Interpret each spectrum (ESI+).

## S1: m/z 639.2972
strong (>30%): 126.022 [C2H8NO3S+] 337.252 462.266 [C26H40NO4S+] 480.279
medium (5-30%): 70.066 [C4H8N+] 159.117 [C12H15+] 166.086 [C9H12NO2+] 199.149 208.064 [C7H14NO4S+] 209.133 [C16H17+] 213.164 [C16H21+] 227.144 301.154 [C17H21N2O3+] 319.242 463.269 464.218 498.286 [C26H44NO6S+] 542.251
Interpretation: Tentative composition C28H51N2O10S2+. It comes off at 3.7 min.
Possible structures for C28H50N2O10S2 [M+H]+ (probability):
- CC(CCC(=O)NCCS(=O)(=O)O)C1CCC2C3C(O)CC4CC(OS(=O)(=O)OCCN)CCC4(C)C3CC(O)C12C (in silico) (0.10)
- not listed (0.90)

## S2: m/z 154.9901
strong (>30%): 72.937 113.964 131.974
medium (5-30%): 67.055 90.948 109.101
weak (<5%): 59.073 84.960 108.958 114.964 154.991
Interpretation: Likely inorganic or metal-containing ion. It comes off at 3.5 min.

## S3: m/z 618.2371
strong (>30%): 148.004 395.256
medium (5-30%): 359.234 484.248 502.259 [C25H42O8S+•] 520.270 [C26H43NNaO6S+ loss of H2O4S] 538.280 [C26H45NNaO7S+ loss of SO3]
weak (<5%): 149.007 319.241 337.252 338.255 377.245 396.259 413.266 464.268 485.249 503.262 521.273
Interpretation: Tentatively 3-Sulfocholyltaurine, CC(CCC(=O)NCCS(=O)(=O)O)C1CCC2C3C(O)CC4CC(OS(=O)(=O)O)CCC4(C)C3CC(O)C12C or a related isomer (C26H45NO10S2, [M+Na]+). Class: Steroids and steroid derivatives. It comes off at 3.7 min.
Possible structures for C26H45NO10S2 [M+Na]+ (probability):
- 3-Sulfocholyltaurine, CC(CCC(=O)NCCS(=O)(=O)O)C1CCC2C3C(O)CC4CC(OS(=O)(=O)O)CCC4(C)C3CC(O)C12C (0.14)
- CC(CCC(=O)NCCS(=O)(=O)O)C1CCC2C3C(OS(=O)(=O)O)CC4CC(O)CCC4(C)C3CC(O)C12C (0.09)
- CC(CCC(=O)NCCS(=O)(=O)O)C1CCC2C3C(OS(=O)(=O)O)C(O)C4CC(O)CCC4(C)C3CCC12C (0.07)
- not listed (0.70)

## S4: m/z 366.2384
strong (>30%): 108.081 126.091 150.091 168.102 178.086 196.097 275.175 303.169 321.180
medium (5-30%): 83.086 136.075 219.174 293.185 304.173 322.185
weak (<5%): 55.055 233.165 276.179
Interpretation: Losses from the precursor: C2H7N to 321.180, C3H9NO2 to 275.175. Tentative formulas, best first: C19H32N3O4+ (90% of fragment height). If right, neutral C19H31N3O4, [M+H]+. Assuming C19H32N3O4+: fragments: 321.180 C17H25N2O4+, 303.169 C17H23N2O3+, 293.185 C16H25N2O3+, 275.175 C16H23N2O2+, 233.165 C14H21N2O+, 219.174 C15H23O+, 196.097 C10H14NO3+, 178.086 C10H12NO2+, 168.102 C9H14NO2+, 150.091 C9H12NO+, 136.075 C8H10NO+, 126.091 C7H12NO+, 108.081 C7H10N+, 83.086 C6H11+, 55.055 C4H7+. It comes off at 3.7 min.

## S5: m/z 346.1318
strong (>30%): 232.109 [C14H16O3+•] 265.089 [C14H17O3S+ loss of CH7NO3] 267.206 311.094 [C15H19O5S+ loss of H2O + NH3]
medium (5-30%): 81.070 [C6H9+] 84.081 119.085 [C9H11+] 120.080 162.091 [C10H12NO+] 186.105 187.112 [C13H15O+] 206.081 [C11H12NO3+] 223.108 305.062 312.096
weak (<5%): 93.070 [C7H9+] 124.076 146.073
Interpretation: C15H24NO6S+; most likely C15H20O6S as [M+NH4]+. No structure assigned. It comes off at 3.5 min.

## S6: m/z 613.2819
strong (>30%): 126.022 [C2H8NO3S+] 337.252 462.267 480.277
medium (5-30%): 159.117 [C12H15+] 199.148 [C15H19+] 208.064 [C7H14NO4S+] 209.132 213.164 [C16H21+] 227.143 [C16H19O+] 227.178 [C17H23+] 319.242 338.255 463.270 481.281 498.288 516.298 [C26H46NO7S+ loss of H3NO3S]
weak (<5%): 241.195 [C18H25+]
Interpretation: Ion formula C26H49N2O10S2+; adduct and structure open. It comes off at 3.7 min.

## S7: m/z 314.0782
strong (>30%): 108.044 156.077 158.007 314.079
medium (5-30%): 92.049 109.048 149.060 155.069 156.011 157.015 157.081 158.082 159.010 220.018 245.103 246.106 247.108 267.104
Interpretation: Low-mass fragments fit 156.077 C6H10N3O2+, 108.044 C6H6NO+, 92.049 C6H6N+. It comes off at 3.7 min.

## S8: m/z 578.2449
strong (>30%): 126.022 [C2H8NO3S+] 319.241 [C24H31+] 337.252 [C24H33O+] 462.267
medium (5-30%): 89.060 [C4H9O2+] 107.086 [C8H11+] 159.117 [C12H15+] 185.132 [C14H17+] 199.148 [C15H19+] 208.063 [C7H14NO4S+] 209.132 [C16H17+] 211.148 [C16H19+] 213.164 [C16H21+] 225.164 [C17H21+] 227.143 [C16H19O+] 227.180 [C17H23+] 463.269 536.233 [C24H42NO8S2+ loss of C2H2O]
Interpretation: Ion formula C26H44NO9S2+; adduct and structure open. It comes off at 3.7 min.

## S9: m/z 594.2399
strong (>30%): 126.022 [C2H8NO3S+] 335.236 [C24H31O+] 353.248 [C24H33O2+] 478.263 [C22H40NO10+]
medium (5-30%): 133.101 [C10H13+] 199.148 [C15H19+] 208.064 [C7H14NO4S+] 209.133 [C16H17+] 211.149 [C16H19+] 225.163 [C17H21+] 229.158 [C16H21O+] 243.174 [C17H23O+] 307.242 [C23H31+] 317.226 [C24H29+] 354.252 460.251 [C23H40O7S+•] 479.268 496.272 [C26H42NO6S+ loss of H2O4S]
Interpretation: C26H44NO10S2+; most likely C26H43NO10S2 as [M+H]+. No structure assigned. Class: Steroids and steroid derivatives. It comes off at 3.5 min.
Possible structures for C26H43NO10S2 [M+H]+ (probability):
- CC(CCC(=O)NCCS(=O)(=O)O)C1CCC2C3C(OS(=O)(=O)O)CC4CC(=O)CCC4(C)C3CC(O)C12C (in silico) (0.08)
- CC(CCC(=O)NCCS(=O)(=O)O)C1CCC2C3C(O)C=C4CC(OS(=O)(=O)O)CCC4(C)C3CC(O)C12C (0.07)
- CC(CCC(=O)NCCS(=O)(=O)O)C1CCC2C3C(O)CC4CC(=O)CCC4(C)C3CC(OS(=O)(=O)O)C12C (in silico) (0.06)
- not listed (0.79)

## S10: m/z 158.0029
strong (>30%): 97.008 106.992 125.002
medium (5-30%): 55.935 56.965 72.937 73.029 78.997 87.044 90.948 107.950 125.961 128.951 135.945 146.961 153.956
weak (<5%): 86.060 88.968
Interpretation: No confident match or formula. It comes off at 3.6 min.

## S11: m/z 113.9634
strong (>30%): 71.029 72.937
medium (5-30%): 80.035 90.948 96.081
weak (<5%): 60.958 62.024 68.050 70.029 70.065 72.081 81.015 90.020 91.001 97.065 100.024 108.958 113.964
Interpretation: Probably not a sample metabolite as such: iron adduct ion, FeC2H4NO+. A better scan would help confirm this. It comes off at 3.8 min.

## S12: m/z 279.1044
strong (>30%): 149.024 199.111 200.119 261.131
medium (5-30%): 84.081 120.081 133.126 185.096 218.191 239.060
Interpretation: Unassigned. It comes off at 3.4 min.

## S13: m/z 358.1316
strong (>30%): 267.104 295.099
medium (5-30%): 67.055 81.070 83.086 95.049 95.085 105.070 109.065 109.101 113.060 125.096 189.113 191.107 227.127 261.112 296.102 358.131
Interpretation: Tentative formulas, best first: C16H24NO6S+ (89% of fragment height). Assuming C16H24NO6S+: main product ions: 295.099 C15H19O4S+, 267.104 C14H19O3S+, 261.112 C15H17O4+, 227.127 C12H19O4+, 191.107 C12H15O2+, 189.113 C9H17O4+, 125.096 C8H13O+, 113.060 C6H9O2+, 109.101 C8H13+, 109.065 C7H9O+, 105.070 C8H9+, 95.085 C7H11+, 95.049 C6H7O+, 83.086 C6H11+, 81.070 C6H9+, 67.055 C5H7+. It comes off at 3.8 min.

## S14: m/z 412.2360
strong (>30%): 67.055 [C5H7+] 71.086 [C5H11+] 81.070 [C6H9+] 95.086 [C7H11+] 99.080 [C6H11O+] 277.215 279.231
medium (5-30%): 97.101 [C7H13+] 109.101 [C8H13+] 123.117 [C9H15+] 125.096 [C8H13O+] 137.133 [C10H17+] 151.112 [C10H15O+] 161.132 [C12H17+] 163.112 [C11H15O+] 179.143 [C12H19O+] 189.112 [C9H17O4+] 295.226
Interpretation: C18H38NO7S+; most likely C18H34O7S as [M+NH4]+. No structure assigned. It comes off at 3.7 min.

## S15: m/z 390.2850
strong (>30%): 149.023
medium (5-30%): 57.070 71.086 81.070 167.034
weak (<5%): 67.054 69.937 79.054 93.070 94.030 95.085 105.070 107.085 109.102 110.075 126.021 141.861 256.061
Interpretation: Low-mass fragments fit 81.070 C6H9+, 71.086 C5H11+, 57.070 C4H9+. It comes off at 3.6 min.

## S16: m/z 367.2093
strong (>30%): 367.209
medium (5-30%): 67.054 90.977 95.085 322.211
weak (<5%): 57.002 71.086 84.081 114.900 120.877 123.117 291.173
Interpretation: Low-mass fragments fit 123.117 C9H15+, 95.085 C7H11+, 84.081 C5H10N+, 71.086 C5H11+, 67.054 C5H7+. Commonly read as 84.081 (lysine or pipecolate immonium), though other structures fit. It comes off at 3.5 min.

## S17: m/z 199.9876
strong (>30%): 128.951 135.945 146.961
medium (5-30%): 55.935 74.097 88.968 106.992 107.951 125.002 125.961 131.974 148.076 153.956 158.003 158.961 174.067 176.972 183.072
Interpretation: Likely inorganic or metal-containing ion. It comes off at 3.5 min.

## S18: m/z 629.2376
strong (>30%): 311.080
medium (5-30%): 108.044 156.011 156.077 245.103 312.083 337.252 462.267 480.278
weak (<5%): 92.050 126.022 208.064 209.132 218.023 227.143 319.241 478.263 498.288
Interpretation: Low-mass fragments fit 156.077 C6H10N3O2+, 108.044 C6H6NO+. Tentative formulas, best first: C27H42N4O9PS+ (100% of fragment height). It comes off at 3.7 min.

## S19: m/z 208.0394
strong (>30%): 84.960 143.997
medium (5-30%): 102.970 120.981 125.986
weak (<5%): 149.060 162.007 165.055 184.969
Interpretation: Probably not a sample metabolite as such: calcium adduct ion, CaC7H10N3O2+. It comes off at 3.5 min.

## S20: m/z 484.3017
strong (>30%): 110.071 [C5H8N3+] 484.302 [C24H42N3O7+ precursor]
medium (5-30%): 86.097 [C5H12N+] 120.081 [C8H10N+] 140.068 156.076 [C6H10N3O2+] 438.297 [C23H40N3O5+ loss of CH2O2]
weak (<5%): 70.065 [C4H8N+] 71.086 [C5H11+] 81.070 [C6H9+] 95.060 [C5H7N2+] 112.087 [C5H10N3+] 119.085 [C9H11+] 125.096 [C8H13O+] 201.237 233.164 [C14H21N2O+] 430.844 466.293
Interpretation: C24H42N3O7+; most likely C24H41N3O7 as [M+H]+. No structure assigned. A better scan would help confirm this. It comes off at 3.5 min.

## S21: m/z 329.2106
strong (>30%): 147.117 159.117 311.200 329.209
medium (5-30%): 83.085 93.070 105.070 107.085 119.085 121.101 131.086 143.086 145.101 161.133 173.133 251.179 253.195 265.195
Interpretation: Losses from the precursor: H2O to 311.200, CH2O2 + H2O to 265.195. Low-mass fragments fit 173.133 C13H17+, 161.133 C12H17+, 159.117 C12H15+, 147.117 C11H15+, 145.101 C11H13+, 143.086 C11H11+, 131.086 C10H11+, 121.101 C9H13+, 119.085 C9H11+, 107.085 C8H11+, 105.070 C8H9+, 93.070 C7H9+, 83.085 C6H11+. It comes off at 3.4 min.

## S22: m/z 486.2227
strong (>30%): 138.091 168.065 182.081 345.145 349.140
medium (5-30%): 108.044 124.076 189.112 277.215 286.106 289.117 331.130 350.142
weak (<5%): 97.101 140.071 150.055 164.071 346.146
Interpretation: Low-mass fragments fit 168.065 C8H10NO3+, 138.091 C8H12NO+, 124.076 C7H10NO+, 108.044 C6H6NO+. Tentative formulas, best first: C25H32N3O7+ (95% of fragment height). It comes off at 3.6 min.

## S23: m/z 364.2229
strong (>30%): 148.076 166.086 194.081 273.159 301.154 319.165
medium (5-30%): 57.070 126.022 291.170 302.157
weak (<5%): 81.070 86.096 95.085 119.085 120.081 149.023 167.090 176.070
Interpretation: Losses from the precursor: C2H7N to 319.165, C3H9NO2 to 273.159. Tentative formulas, best first: C19H30N3O4+ (93% of fragment height). If right, neutral C19H29N3O4, [M+H]+. Assuming C19H30N3O4+: assigned ions: 319.165 C17H23N2O4+, 301.154 C17H21N2O3+, 291.170 C16H23N2O3+, 273.159 C16H21N2O2+, 194.081 C10H12NO3+, 166.086 C9H12NO2+, 148.076 C9H10NO+, 57.070 C4H9+. It comes off at 3.5 min.

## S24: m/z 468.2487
strong (>30%): 344.173 [C19H24N2O4+•]
medium (5-30%): 285.159 [C17H21N2O2+] 343.166 [C19H23N2O4+] 345.177 468.249 [C26H34N3O5+ precursor]
weak (<5%): 72.081 81.070 [C6H9+] 99.080 156.077 180.102 225.139 270.135 271.143
Interpretation: Tentative composition C26H34N3O5+. May be an in-source fragment. It comes off at 3.6 min.

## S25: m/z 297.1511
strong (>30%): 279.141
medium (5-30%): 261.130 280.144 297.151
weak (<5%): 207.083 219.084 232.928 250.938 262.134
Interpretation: Losses from the precursor: H2O to 279.141, 2 H2O to 261.130. Tentative formulas, best first: C16H25O3S+ (69% of fragment height). If right, neutral C16H24O3S, [M+H]+. Assuming C16H25O3S+: main product ions: 279.141 C16H23O2S+, 261.130 C16H21OS+. It comes off at 3.5 min.

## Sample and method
Organism: Mus musculus
MS platform: Q Exactive
Preparation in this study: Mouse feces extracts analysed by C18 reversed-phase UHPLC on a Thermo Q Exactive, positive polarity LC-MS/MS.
This injection: material: feces; medium: high-fat diet
Dataset: SEED - Fpr1
